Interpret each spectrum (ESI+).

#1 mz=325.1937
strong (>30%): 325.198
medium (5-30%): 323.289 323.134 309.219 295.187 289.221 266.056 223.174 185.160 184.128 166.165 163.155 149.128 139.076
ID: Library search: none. Formula: undetermined. Losses from the precursor: HCl to 289.221. By mass alone: 163.155 C6H19N4O+. Observed at 487 s.

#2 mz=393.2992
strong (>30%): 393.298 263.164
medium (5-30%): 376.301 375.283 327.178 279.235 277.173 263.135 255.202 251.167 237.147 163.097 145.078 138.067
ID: Best ion formula, uncertain: C24H41O4+. This scan alone may not settle the call. Observed at 475 s.

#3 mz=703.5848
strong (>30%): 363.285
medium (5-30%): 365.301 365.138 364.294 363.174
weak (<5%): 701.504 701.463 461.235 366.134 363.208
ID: The ion is C44H79O6+. This scan alone may not settle the call. Much of the strong signal is not assigned to this ion. Observed at 480 s.

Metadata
Sample origin: Homo sapiens
Mass spectrometer: maXis
Sample metadata: method: reverse phase C18, positive ESI, maXis II; treatment: decomposition of donor body outdoors; extract: 80% methanol; clinical group: deceased; material: skin swab
Study: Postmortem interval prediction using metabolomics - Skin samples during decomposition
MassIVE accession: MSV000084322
